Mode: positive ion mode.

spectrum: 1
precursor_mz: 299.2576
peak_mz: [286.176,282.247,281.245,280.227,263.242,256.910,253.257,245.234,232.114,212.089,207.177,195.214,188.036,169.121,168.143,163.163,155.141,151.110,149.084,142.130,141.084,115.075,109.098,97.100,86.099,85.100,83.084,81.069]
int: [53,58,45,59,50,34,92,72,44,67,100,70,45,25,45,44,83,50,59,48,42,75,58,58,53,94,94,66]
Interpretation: Ion formula C18H35O3+; adduct and structure open. Retention 357 s.

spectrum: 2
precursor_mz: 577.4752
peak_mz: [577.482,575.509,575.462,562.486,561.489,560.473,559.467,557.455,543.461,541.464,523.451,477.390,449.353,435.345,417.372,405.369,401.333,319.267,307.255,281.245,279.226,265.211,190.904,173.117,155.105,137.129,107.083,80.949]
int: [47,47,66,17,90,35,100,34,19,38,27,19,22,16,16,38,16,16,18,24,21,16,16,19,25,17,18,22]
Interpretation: By mass alone: 173.117 C9H17O3+. No formula scored well. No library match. Retention 365 s.

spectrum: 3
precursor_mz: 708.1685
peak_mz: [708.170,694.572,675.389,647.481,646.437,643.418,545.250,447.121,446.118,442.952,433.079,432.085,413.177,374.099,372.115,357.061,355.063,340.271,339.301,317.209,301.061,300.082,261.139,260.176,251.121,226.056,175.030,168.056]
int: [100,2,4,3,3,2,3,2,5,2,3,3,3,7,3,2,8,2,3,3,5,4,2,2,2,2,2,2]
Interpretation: By mass alone: 168.056 C10H6N3+. No formula scored well. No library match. Retention 363 s.

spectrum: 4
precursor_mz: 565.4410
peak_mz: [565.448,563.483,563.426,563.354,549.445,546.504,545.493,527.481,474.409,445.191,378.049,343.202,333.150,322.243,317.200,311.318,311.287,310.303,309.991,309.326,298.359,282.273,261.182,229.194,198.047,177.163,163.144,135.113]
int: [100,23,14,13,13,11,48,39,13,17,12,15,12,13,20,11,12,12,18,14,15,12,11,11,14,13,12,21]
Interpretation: By mass alone: 135.113 C5H15N2O2+. No formula scored well. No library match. Retention 363 s.

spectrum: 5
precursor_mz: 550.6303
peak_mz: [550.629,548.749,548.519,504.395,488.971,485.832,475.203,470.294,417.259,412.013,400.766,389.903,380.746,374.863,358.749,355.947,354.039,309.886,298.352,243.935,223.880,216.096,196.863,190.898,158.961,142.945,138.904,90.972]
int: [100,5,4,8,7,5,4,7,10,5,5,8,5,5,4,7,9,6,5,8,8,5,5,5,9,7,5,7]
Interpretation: Likely inorganic or metal-containing ion. Estimated probability 0.65. Retention 439 s.

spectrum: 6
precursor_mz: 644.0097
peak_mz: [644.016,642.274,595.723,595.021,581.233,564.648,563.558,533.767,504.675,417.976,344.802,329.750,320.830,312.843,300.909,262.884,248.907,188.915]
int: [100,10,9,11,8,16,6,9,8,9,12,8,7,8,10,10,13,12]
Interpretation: Likely inorganic or metal-containing ion. Estimated probability 0.65. Retention 456 s.

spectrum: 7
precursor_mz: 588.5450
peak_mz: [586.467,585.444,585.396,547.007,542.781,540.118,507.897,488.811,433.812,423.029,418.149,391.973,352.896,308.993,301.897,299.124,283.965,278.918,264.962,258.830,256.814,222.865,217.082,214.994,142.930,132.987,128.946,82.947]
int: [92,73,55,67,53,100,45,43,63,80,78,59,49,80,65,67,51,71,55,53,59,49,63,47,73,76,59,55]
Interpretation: Likely inorganic or metal-containing ion. Estimated probability 0.65. Retention 442 s.

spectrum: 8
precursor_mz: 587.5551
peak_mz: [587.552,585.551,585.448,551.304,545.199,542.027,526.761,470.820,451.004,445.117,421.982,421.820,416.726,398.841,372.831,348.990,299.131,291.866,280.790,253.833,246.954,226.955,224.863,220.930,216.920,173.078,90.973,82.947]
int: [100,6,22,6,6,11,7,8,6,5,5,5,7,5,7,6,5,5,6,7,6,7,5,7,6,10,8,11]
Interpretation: Likely inorganic or metal-containing ion. Estimated probability 0.65. Retention 443 s.

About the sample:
Species: Homo sapiens
Instrument: maXis
Preparation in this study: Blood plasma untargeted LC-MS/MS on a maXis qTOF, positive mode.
Method: LC-MS/MS positive mode maXis
Treatment: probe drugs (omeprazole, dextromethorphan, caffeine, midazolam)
Material: blood plasma
Clinical group: before antibiotics
Time: 120 min after dosing
Title: INN - Drug Metabolism Blood
